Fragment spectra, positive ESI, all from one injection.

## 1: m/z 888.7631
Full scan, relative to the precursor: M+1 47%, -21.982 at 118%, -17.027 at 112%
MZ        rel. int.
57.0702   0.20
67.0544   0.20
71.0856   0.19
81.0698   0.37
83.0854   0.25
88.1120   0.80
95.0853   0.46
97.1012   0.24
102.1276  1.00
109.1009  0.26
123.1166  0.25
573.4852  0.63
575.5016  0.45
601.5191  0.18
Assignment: Ion formula probably C55H102NO7+. This scan alone may not settle the call. RT = 1408 s Energy setting: 27.5.
Peaks: 57.0702 C4H9+; 67.0544 C5H7+; 71.0856 C5H11+; 81.0698 C6H9+; 83.0854 C6H11+; 95.0853 C7H11+; 97.1012 C7H13+; 109.1009 C8H13+; 123.1166 C9H15+; 573.4852 C37H65O4+; 575.5016 C37H67O4+; 601.5191 C39H69O4+

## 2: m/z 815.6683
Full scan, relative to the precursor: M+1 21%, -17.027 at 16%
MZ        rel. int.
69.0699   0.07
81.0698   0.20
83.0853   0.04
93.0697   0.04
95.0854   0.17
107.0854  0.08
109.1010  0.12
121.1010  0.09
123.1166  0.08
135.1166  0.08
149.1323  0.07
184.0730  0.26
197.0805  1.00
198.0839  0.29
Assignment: Fragments with one fitting formula: 149.1323 C11H17+, 135.1166 C10H15+, 123.1166 C9H15+, 121.1010 C9H13+, 109.1010 C8H13+, 107.0854 C8H11+, 95.0854 C7H11+, 81.0698 C6H9+, 69.0699 C5H9+. RT = 1409 s Energy setting: 27.5.

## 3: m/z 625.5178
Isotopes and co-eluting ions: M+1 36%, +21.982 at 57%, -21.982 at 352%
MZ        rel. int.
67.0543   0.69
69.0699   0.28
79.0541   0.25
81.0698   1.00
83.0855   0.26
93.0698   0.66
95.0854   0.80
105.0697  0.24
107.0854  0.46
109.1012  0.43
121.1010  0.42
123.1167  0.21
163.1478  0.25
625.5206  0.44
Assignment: Ion C41H69O4+, likely [M+H-H2O]+ of C41H70O5; structure open. Likely class: Glycerolipids. RT = 1409 s Energy setting: 27.5.
Peaks: 67.0543 C5H7+; 69.0699 C5H9+; 79.0541 C6H7+; 81.0698 C6H9+; 83.0855 C6H11+; 93.0698 C7H9+; 95.0854 C7H11+; 105.0697 C8H9+; 107.0854 C8H11+; 109.1012 C8H13+; 121.1010 C9H13+; 123.1167 C9H15+; 163.1478 C12H19+; 625.5206 precursor

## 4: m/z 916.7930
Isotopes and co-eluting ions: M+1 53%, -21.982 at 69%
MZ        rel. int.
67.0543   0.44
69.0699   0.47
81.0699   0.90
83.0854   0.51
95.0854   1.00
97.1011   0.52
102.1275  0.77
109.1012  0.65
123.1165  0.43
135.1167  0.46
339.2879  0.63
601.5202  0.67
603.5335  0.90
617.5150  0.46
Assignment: Ion formula probably C57H106NO7+. RT = 1411 s Energy setting: 27.5.
Peaks: 67.0543 C5H7+; 69.0699 C5H9+; 81.0699 C6H9+; 83.0854 C6H11+; 95.0854 C7H11+; 97.1011 C7H13+; 109.1012 C8H13+; 123.1165 C9H15+; 135.1167 C10H15+; 339.2879 C21H39O3+; 601.5202 C39H69O4+; 603.5335 C39H71O4+; 617.5150 C39H69O5+

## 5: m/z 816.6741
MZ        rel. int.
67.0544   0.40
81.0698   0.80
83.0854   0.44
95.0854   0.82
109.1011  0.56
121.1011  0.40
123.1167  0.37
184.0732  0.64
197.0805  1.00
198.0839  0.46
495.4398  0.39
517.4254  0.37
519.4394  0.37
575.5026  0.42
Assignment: Fragments with one fitting formula: 123.1167 C9H15+, 121.1011 C9H13+, 109.1011 C8H13+, 95.0854 C7H11+, 83.0854 C6H11+, 81.0698 C6H9+, 67.0544 C5H7+. The spectrum may be mixed. RT = 1413 s Energy setting: 27.5.

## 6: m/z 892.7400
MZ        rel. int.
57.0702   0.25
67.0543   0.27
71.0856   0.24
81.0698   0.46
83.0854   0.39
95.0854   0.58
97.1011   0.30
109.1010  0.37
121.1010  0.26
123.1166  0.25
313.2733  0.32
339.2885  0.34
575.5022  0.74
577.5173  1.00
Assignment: Ion formula probably C57H98NO6+. The spectrum may be mixed. RT = 1421 s Energy setting: 27.5.
Peaks: 57.0702 C4H9+; 67.0543 C5H7+; 71.0856 C5H11+; 81.0698 C6H9+; 83.0854 C6H11+; 95.0854 C7H11+; 97.1011 C7H13+; 109.1010 C8H13+; 121.1010 C9H13+; 123.1166 C9H15+; 313.2733 C19H37O3+; 339.2885 C21H39O3+; 575.5022 C37H67O4+; 577.5173 C37H69O4+

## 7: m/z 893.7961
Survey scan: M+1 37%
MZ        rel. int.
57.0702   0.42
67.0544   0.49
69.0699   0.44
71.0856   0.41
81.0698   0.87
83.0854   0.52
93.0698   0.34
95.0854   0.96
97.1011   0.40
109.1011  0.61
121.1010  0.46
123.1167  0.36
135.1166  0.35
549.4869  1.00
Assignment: Ion formula probably C55H106NO7+. RT = 1422 s Energy setting: 27.5.

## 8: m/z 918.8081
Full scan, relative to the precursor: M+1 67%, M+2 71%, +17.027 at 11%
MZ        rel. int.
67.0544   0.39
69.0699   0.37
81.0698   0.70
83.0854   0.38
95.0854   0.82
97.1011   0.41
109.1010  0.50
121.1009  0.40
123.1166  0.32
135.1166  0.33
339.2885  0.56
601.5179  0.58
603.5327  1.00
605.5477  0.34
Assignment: Ion formula probably C57H108NO7+. RT = 1422 s Energy setting: 27.5.
Peaks: 67.0544 C5H7+; 69.0699 C5H9+; 81.0698 C6H9+; 83.0854 C6H11+; 95.0854 C7H11+; 97.1011 C7H13+; 109.1010 C8H13+; 121.1009 C9H13+; 123.1166 C9H15+; 135.1166 C10H15+; 339.2885 C21H39O3+; 601.5179 C39H69O4+; 603.5327 C39H71O4+; 605.5477 C39H73O4+

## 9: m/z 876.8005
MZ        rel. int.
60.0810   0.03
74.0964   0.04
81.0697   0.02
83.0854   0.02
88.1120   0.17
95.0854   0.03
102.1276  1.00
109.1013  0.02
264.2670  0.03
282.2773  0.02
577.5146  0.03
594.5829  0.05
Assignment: Ion formula probably C55H106NO6+. Likely class: Glycerolipids. The spectrum may be mixed. RT = 1425 s Energy setting: 27.5.
Peaks: 594.5829 C38H76NO3+

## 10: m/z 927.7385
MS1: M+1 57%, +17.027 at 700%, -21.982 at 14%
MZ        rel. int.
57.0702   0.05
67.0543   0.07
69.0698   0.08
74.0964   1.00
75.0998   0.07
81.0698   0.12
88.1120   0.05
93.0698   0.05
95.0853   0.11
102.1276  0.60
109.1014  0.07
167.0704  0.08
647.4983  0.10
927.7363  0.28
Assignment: Ion formula probably C59H100NaO6+. Some main peaks are unassigned, so the spectrum may be mixed. RT = 1425 s Energy setting: 27.5.

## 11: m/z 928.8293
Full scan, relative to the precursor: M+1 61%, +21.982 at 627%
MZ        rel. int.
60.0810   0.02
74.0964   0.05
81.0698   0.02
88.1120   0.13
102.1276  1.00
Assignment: Ion formula probably C59H110NO6+. This scan alone may not settle the call. RT = 1427 s Energy setting: 27.5.

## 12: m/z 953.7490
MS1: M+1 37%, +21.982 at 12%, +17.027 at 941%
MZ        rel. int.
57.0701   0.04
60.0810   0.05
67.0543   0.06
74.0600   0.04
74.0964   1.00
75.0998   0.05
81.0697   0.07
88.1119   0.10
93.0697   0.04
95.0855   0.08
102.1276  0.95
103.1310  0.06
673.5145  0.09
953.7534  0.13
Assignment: Fragments with one fitting formula: 102.1276 C6H16N+, 95.0855 C7H11+, 88.1119 C5H14N+, 81.0697 C6H9+, 74.0964 C4H12N+, 67.0543 C5H7+. RT = 1427 s Energy setting: 27.5.

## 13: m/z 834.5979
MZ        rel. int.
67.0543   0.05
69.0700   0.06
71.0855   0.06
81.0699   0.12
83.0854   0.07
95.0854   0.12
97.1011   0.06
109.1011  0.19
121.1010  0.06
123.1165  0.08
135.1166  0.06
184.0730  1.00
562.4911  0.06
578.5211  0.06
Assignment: Ion formula probably C48H85NO8P+. Likely class: Glycerophospholipids. The spectrum may be mixed. RT = 1428 s Energy setting: 27.5.
Peaks: 67.0543 C5H7+; 69.0700 C5H9+; 71.0855 C5H11+; 81.0699 C6H9+; 83.0854 C6H11+; 95.0854 C7H11+; 97.1011 C7H13+; 109.1011 C8H13+; 121.1010 C9H13+; 123.1165 C9H15+; 135.1166 C10H15+

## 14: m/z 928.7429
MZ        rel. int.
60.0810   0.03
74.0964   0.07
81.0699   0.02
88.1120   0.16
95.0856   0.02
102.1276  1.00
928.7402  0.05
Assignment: Fragments with one fitting formula: 102.1276 C6H16N+, 88.1120 C5H14N+, 74.0964 C4H12N+. The spectrum may be mixed. RT = 1428 s Energy setting: 27.5.

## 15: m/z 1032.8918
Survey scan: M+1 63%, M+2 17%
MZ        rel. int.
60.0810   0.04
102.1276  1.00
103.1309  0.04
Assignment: Ion formula probably C67H118NO6+. Likely class: Glycerolipids. RT = 1429 s Energy setting: 27.5.

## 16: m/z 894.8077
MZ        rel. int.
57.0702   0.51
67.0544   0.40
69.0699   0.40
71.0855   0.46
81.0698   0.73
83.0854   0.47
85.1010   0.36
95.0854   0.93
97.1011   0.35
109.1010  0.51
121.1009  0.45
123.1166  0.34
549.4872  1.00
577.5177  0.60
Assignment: Fragments with one fitting formula: 123.1166 C9H15+, 121.1009 C9H13+, 109.1010 C8H13+, 97.1011 C7H13+, 95.0854 C7H11+, 85.1010 C6H13+, 83.0854 C6H11+, 81.0698 C6H9+, 71.0855 C5H11+, 69.0699 C5H9+, 67.0544 C5H7+, 57.0702 C4H9+. The spectrum may be mixed. RT = 1429 s Energy setting: 27.5.

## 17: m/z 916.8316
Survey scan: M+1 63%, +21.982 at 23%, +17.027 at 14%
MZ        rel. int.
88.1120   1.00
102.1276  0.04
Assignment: Ion formula probably C58H110NO6+. RT = 1431 s Energy setting: 27.5.

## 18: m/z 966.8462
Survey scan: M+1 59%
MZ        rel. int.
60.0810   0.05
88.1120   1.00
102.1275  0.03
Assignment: Ion formula probably C62H112NO6+. This scan alone may not settle the call. RT = 1432 s Energy setting: 27.5.

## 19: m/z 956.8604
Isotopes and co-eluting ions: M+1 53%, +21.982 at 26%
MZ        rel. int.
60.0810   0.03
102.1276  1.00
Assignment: Ion formula probably C61H114NO6+. This scan alone may not settle the call. RT = 1433 s Energy setting: 27.5.

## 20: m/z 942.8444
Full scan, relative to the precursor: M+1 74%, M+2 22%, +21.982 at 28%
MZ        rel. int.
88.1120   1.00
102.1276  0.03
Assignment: Ion formula probably C60H112NO6+. RT = 1433 s Energy setting: 27.5.

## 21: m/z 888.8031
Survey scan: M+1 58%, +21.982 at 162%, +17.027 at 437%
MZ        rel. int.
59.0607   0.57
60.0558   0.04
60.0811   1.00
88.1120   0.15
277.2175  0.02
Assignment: Ion formula probably C56H106NO6+. This scan alone may not settle the call. RT = 1434 s Energy setting: 27.5.

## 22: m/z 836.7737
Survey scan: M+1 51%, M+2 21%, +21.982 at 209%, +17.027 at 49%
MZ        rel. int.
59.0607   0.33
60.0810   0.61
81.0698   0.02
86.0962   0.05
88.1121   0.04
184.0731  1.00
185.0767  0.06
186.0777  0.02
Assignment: Fragments with one fitting formula: 86.0962 C5H12N+, 60.0810 C3H10N+, 59.0607 C2H7N2+. RT = 1435 s Energy setting: 27.5.

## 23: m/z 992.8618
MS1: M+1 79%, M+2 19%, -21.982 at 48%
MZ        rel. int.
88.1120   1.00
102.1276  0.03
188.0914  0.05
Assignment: Ion formula probably C64H114NO6+. RT = 1435 s Energy setting: 27.5.
Peaks: 188.0914 C8H14NO4+

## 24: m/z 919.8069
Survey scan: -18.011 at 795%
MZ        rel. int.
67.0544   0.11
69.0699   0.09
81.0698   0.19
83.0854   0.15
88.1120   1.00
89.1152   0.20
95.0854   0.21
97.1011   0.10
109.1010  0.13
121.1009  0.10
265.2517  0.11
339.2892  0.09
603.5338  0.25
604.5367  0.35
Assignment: Fragments with one fitting formula: 121.1009 C9H13+, 109.1010 C8H13+, 97.1011 C7H13+, 95.0854 C7H11+, 88.1120 C5H14N+, 83.0854 C6H11+, 81.0698 C6H9+, 69.0699 C5H9+, 67.0544 C5H7+. RT = 1436 s Energy setting: 27.5.

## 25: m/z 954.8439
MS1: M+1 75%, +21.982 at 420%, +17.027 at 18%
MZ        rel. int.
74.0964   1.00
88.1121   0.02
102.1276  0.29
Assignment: Ion formula probably C61H112NO6+. RT = 1436 s Energy setting: 27.5.

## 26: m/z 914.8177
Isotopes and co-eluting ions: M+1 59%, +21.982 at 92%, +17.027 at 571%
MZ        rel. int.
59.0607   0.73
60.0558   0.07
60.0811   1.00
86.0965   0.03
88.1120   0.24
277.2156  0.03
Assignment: Ion formula probably C58H108NO6+. This scan alone may not settle the call. RT = 1436 s Energy setting: 27.5.

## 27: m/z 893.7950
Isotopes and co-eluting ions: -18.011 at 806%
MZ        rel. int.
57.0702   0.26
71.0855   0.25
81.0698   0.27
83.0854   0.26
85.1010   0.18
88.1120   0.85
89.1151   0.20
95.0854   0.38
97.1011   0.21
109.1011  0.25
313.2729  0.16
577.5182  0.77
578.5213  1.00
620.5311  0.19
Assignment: Fragments with one fitting formula: 109.1011 C8H13+, 97.1011 C7H13+, 95.0854 C7H11+, 88.1120 C5H14N+, 85.1010 C6H13+, 83.0854 C6H11+, 81.0698 C6H9+, 71.0855 C5H11+, 57.0702 C4H9+. RT = 1437 s Energy setting: 27.5.

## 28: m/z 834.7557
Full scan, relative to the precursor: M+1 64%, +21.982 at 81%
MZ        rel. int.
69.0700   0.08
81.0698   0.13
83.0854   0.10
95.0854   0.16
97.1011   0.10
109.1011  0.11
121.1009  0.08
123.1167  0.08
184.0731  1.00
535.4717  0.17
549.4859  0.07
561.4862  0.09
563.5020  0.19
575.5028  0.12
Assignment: Fragments with one fitting formula: 123.1167 C9H15+, 121.1009 C9H13+, 109.1011 C8H13+, 97.1011 C7H13+, 95.0854 C7H11+, 83.0854 C6H11+, 81.0698 C6H9+, 69.0700 C5H9+. RT = 1439 s Energy setting: 27.5.

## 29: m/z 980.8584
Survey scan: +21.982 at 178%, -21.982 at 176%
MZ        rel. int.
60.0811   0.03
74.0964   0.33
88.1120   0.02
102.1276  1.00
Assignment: Ion formula probably C63H114NO6+. RT = 1442 s Energy setting: 27.5.

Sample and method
Acquired on: Thermo Q Exactive Orbitrap
This injection: run type: pooled QC; method: positive mode; chromatography: Reversed phase; Imtakt Cadenza CD-C18 (150 x 2.1mm, 3um); treatment: Control Diet; material: Heart
Dataset: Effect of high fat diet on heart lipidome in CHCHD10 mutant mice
